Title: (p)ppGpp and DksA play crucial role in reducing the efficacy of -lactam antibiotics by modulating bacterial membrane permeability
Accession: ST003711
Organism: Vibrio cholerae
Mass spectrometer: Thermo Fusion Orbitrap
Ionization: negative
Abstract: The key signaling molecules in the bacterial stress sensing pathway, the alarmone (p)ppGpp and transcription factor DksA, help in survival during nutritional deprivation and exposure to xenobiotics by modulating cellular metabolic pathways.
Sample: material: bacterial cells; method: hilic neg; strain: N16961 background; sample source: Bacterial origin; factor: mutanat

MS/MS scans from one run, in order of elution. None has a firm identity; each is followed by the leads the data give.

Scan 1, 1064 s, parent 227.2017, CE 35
• 59.0135 = 1000 C2H3O2-
• 60.9814 = 46
• 100.8927 = 48
• 128.9284 = 46
• 148.9726 = 69
• 159.1932 = 43
• 166.9832 = 221
• 167.9827 = 48
• 174.1501 = 41
• 199.0322 = 43
• 208.9577 = 43
• 223.2658 = 52
• 227.2013 = 325 C14H27O2- precursor
ID: Likely formula C14H28O2 ([M-H]-, ion C14H27O2-). This scan alone may not settle the call. Estimated probability 0.77. The spectrum may be mixed.
Candidates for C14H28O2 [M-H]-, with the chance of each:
  Dodecyl acetate, CCCCCCCCCCCCOC(C)=O, p=22%
  none of these, p=78%

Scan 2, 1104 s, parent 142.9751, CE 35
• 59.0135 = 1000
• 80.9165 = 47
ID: Best ion formula, uncertain: C2H4ClO5-. This ion alone may not settle the call. Estimated probability 0.68. The spectrum may be mixed.

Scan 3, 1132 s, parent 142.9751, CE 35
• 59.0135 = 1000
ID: Best ion formula, uncertain: C2H4ClO5-. This ion alone may not settle the call. Estimated probability 0.56. The spectrum may be mixed.

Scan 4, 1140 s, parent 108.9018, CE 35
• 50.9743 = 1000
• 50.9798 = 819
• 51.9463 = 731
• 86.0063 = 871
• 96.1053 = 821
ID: Reads as inorganic or metal-containing ion. Estimated probability 0.65.

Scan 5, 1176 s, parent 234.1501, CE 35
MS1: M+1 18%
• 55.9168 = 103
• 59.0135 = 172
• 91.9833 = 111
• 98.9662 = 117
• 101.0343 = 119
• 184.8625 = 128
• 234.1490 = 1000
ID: Best ion formula, uncertain: C14H20NO2-. This scan alone may not settle the call.

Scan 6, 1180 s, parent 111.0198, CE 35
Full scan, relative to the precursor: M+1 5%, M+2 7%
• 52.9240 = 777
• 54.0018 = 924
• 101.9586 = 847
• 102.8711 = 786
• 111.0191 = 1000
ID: Reads as inorganic or metal-containing ion. Estimated probability 0.65.

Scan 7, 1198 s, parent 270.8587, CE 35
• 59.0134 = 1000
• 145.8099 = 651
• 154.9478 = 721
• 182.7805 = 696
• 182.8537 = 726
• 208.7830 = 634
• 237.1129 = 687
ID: Reads as inorganic or metal-containing ion. Estimated probability 0.65.

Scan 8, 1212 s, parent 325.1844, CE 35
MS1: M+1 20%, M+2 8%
• 59.0132 = 178 C2H3O2-
• 62.0216 = 57
• 62.0641 = 55
• 93.8559 = 61
• 158.0258 = 75
• 183.0116 = 360 C8H7O3S-
• 250.2532 = 61
• 313.2786 = 67
• 325.1841 = 1000 C18H29O3S- precursor
ID: Best ion formula, uncertain: C18H29O3S-. Estimated probability 0.58.
Candidates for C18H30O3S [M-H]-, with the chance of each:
  2-dodecylbenzenesulfonic acid, CCCCCCCCCCCCc1ccccc1S(=O)(=O)O, p=15%
  none of these, p=85%

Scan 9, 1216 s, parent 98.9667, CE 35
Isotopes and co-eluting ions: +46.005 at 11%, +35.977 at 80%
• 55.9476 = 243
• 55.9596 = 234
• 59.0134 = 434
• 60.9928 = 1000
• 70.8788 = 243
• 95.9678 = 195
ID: Mass differences fit HNCO to 55.9596. No formula scored well. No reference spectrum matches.

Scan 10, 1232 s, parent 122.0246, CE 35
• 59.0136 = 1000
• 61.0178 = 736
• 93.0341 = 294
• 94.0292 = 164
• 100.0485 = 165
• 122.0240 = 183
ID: Best ion formula, uncertain: C6H4NO2-.

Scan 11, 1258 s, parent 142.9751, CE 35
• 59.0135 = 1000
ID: Best ion formula, uncertain: C2H4ClO5-. This ion alone may not settle the call. Estimated probability 0.79. The spectrum may be mixed.

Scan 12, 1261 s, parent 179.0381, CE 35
• 54.9973 = 42
• 59.0135 = 1000 C2H3O2-
• 99.9995 = 44
• 101.1149 = 43
• 140.0957 = 47
• 150.0029 = 54
• 151.8274 = 58
ID: Likely formula C6H12O4S ([M-H]-, ion C6H11O4S-). This scan alone may not settle the call. Estimated probability 0.84.

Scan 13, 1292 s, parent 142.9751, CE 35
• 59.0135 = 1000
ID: Best ion formula, uncertain: C2H4ClO5-. This ion alone may not settle the call. Estimated probability 0.76. The spectrum may be mixed.

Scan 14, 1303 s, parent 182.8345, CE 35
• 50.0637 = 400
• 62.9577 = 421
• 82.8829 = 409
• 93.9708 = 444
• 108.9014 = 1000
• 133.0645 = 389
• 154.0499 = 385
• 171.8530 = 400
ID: Reads as inorganic or metal-containing ion. Estimated probability 0.65.

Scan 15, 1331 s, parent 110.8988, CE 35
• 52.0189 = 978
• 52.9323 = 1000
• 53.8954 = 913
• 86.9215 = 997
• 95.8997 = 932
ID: Reads as inorganic or metal-containing ion. Estimated probability 0.65.

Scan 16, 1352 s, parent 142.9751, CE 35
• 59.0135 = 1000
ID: Best ion formula, uncertain: C2H4ClO5-. This ion alone may not settle the call. Estimated probability 0.84. The spectrum may be mixed.

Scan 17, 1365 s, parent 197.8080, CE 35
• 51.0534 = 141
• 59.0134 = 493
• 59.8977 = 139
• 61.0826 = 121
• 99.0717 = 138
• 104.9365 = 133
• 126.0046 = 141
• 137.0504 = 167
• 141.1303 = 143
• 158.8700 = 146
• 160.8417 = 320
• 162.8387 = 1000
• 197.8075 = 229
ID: Reads as inorganic or metal-containing ion. This scan alone may not settle the call. Estimated probability 0.78.

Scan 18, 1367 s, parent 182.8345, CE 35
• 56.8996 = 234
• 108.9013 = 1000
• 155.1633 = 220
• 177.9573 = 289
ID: Reads as inorganic or metal-containing ion. Estimated probability 0.65.

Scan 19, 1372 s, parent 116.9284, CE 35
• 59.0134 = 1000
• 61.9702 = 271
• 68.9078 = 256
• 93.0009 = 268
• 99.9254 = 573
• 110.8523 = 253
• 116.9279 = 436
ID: Reads as inorganic or metal-containing ion. Estimated probability 0.65. The spectrum may be mixed.
